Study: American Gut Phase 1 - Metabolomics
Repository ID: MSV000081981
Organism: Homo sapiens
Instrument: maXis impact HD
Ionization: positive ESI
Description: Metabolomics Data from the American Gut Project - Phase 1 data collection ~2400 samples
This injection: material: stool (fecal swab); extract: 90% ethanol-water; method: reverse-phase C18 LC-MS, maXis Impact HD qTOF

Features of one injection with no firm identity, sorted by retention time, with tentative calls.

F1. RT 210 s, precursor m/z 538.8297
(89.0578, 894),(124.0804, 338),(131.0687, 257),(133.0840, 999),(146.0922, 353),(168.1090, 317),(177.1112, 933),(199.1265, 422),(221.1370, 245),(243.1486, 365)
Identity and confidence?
No formula scored well. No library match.

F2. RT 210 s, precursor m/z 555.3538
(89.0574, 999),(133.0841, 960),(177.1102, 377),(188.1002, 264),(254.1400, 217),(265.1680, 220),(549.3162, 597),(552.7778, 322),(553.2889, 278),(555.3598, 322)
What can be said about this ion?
Ion formula probably C30H51O9+. A better scan would help confirm this. Some main peaks are unassigned, so the spectrum may be mixed.

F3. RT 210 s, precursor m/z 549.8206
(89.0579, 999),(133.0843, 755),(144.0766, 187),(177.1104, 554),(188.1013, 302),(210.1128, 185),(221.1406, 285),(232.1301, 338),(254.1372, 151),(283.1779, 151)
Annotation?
No formula scored well. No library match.

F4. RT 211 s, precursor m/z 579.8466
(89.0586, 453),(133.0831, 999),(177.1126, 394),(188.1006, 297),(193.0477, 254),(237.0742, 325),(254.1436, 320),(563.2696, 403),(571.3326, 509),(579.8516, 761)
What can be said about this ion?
Fragments with one fitting formula: 89.0586 C4H9O2+. No formula scored well. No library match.

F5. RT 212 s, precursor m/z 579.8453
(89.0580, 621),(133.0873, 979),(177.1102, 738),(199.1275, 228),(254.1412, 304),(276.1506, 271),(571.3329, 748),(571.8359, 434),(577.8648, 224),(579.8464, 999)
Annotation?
No formula scored well. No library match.

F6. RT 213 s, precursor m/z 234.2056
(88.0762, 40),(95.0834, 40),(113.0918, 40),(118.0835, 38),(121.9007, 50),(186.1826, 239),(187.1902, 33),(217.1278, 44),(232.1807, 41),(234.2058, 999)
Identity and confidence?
Composition C12H28NO3+; not identified further. A better scan would help confirm this.

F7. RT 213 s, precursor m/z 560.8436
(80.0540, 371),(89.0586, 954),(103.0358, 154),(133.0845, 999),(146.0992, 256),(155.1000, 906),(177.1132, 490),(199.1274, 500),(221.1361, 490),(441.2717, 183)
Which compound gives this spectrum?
Fragments with one fitting formula: 89.0586 C4H9O2+. No formula scored well. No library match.

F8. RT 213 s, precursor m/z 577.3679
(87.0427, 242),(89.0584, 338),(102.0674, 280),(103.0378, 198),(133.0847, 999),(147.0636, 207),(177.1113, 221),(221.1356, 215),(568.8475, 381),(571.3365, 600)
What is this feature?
Fragments with one fitting formula: 103.0378 C4H7O3+. No formula scored well. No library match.

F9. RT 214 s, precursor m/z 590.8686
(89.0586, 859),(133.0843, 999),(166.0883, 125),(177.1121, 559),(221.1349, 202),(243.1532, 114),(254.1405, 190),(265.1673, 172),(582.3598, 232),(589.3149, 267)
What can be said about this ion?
Fragments with one fitting formula: 89.0586 C4H9O2+. No formula scored well. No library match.

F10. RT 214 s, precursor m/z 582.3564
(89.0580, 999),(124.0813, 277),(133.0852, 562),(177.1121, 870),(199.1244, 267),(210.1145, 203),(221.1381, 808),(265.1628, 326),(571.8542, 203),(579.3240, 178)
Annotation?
No formula scored well. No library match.

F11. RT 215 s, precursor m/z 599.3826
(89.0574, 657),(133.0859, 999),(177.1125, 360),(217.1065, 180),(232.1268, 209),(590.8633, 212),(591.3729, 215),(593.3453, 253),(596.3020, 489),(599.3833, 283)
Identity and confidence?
Fragments with one fitting formula: 133.0859 C6H13O3+. No formula scored well. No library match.

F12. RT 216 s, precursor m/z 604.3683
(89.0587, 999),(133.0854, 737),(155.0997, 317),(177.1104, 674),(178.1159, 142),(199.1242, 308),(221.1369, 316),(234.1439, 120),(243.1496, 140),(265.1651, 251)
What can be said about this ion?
Ion formula probably C30H54NO11+. A better scan would help confirm this. Estimated probability 0.85.
Annotated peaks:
  89.0587 C4H9O2+
  133.0854 C6H13O3+
  221.1369 C10H21O5+
  265.1651 C12H25O6+

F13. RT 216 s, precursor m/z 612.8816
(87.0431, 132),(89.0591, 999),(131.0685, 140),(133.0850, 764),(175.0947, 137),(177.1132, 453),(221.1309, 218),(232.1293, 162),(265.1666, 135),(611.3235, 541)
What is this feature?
Fragments with one fitting formula: 89.0591 C4H9O2+, 87.0431 C4H7O2+. No formula scored well. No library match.

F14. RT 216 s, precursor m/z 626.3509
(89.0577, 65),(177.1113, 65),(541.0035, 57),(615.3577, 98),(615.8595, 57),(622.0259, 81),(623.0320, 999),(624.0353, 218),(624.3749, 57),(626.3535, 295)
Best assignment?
Ion formula probably C30H53NNaO11+. Another ion of the same compound would help confirm this. Some main peaks are unassigned, so the spectrum may be mixed.

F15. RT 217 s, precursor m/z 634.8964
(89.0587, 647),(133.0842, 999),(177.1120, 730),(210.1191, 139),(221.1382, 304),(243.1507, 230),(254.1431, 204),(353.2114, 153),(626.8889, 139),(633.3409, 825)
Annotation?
Fragments with one fitting formula: 89.0587 C4H9O2+. No formula scored well. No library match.

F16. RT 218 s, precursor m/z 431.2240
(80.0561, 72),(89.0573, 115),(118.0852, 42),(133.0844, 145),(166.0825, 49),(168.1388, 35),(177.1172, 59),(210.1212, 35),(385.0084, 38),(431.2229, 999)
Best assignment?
Ion formula probably C19H36NaO9+. Another ion of the same compound would help confirm this.

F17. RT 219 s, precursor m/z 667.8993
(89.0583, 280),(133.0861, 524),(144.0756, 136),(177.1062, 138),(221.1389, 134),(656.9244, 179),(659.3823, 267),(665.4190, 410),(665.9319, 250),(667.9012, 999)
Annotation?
Fragments with one fitting formula: 144.0756 C5H10N3O2+, 133.0861 C6H13O3+. No formula scored well. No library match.

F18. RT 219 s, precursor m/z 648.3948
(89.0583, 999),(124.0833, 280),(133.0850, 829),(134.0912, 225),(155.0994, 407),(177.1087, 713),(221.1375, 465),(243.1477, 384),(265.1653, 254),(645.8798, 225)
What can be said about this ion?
Ion formula probably C32H58NO12+. A better scan would help confirm this.

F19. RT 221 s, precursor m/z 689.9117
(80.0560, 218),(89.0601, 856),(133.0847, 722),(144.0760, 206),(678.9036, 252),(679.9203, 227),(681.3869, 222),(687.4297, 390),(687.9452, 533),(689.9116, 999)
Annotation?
Fragments with one fitting formula: 144.0760 C5H10N3O2+, 89.0601 C4H9O2+. No formula scored well. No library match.

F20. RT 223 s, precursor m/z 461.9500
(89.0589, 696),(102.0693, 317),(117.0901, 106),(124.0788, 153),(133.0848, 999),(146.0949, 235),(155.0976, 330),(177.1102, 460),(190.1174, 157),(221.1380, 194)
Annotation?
Fragments with one fitting formula: 89.0589 C4H9O2+. No formula scored well. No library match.

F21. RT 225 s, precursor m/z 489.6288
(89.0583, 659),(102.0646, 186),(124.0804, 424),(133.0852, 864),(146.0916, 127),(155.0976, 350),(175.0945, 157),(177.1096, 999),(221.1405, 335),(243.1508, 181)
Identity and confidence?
Fragments with one fitting formula: 146.0916 C5H12N3O2+. No formula scored well. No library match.

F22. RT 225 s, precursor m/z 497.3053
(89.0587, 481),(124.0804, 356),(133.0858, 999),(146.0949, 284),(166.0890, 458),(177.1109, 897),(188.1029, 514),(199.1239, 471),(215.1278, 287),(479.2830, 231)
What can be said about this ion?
Fragments with one fitting formula: 89.0587 C4H9O2+. No formula scored well. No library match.

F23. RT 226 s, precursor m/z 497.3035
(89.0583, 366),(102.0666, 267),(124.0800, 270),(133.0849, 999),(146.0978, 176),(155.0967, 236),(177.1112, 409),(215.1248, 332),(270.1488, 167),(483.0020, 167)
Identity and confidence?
No formula scored well. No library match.

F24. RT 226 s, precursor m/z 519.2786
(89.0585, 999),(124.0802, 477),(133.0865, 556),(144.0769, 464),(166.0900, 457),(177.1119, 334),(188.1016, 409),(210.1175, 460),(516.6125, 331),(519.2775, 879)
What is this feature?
Ion formula probably C25H43O11+. A better scan would help confirm this.

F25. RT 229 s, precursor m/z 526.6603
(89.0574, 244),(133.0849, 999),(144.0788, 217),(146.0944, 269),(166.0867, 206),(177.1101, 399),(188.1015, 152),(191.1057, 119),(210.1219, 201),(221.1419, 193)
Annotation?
Fragments with one fitting formula: 166.0867 C9H12NO2+. No formula scored well. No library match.

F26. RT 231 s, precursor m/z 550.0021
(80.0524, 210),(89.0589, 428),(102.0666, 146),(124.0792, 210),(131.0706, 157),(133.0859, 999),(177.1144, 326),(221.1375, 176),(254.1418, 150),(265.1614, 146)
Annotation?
Fragments with one fitting formula: 133.0859 C6H13O3+, 131.0706 C6H11O3+, 89.0589 C4H9O2+. No formula scored well. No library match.

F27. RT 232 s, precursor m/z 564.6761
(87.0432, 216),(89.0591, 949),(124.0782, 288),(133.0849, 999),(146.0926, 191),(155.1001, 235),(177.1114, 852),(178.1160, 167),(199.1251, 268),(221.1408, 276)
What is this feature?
Fragments with one fitting formula: 89.0591 C4H9O2+, 87.0432 C4H7O2+. No formula scored well. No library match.

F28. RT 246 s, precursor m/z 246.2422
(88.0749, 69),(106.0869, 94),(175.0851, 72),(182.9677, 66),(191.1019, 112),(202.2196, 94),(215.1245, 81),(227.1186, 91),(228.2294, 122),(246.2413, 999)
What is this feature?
Ion formula probably C14H32NO2+.

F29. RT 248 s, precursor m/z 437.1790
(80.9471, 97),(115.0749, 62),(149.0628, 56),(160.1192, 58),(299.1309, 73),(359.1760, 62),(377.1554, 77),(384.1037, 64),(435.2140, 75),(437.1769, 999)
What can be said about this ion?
Ion formula probably C20H30NaO9+. A better scan would help confirm this.

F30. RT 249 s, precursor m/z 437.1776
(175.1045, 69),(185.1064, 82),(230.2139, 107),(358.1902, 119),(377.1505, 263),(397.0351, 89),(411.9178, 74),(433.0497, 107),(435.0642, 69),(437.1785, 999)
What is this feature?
Ion formula probably C20H30NaO9+. A better scan would help confirm this.

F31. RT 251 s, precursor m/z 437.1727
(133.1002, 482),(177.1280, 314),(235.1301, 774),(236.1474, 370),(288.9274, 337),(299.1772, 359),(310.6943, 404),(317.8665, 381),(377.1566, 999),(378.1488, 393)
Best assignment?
Fragments with one fitting formula: 133.1002 C10H13+. No formula scored well. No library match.

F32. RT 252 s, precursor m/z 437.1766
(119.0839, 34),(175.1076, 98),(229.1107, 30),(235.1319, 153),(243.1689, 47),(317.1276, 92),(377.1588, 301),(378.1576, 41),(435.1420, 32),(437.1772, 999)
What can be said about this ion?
Composition C20H30NaO9+; not identified further. A better scan would help confirm this. Estimated probability 0.92.
Annotated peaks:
  235.1319 C14H19O3+
  377.1588 C20H25O7+ (H5NaO2 lost)
  437.1772 precursor

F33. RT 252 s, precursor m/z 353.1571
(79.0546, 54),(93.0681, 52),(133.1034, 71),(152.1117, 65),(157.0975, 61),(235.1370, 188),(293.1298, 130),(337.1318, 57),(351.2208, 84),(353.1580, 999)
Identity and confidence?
Ion formula probably C16H26NaO7+. A better scan would help confirm this.

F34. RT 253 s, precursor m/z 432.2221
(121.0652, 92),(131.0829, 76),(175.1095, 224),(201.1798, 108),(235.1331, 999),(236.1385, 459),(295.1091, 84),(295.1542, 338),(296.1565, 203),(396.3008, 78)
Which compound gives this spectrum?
Composition C20H34NO9+; not identified further. A better scan would help confirm this. Estimated probability 0.92.
Annotated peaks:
  121.0652 C8H9O+
  235.1331 C14H19O3+
  295.1542 C16H23O5+
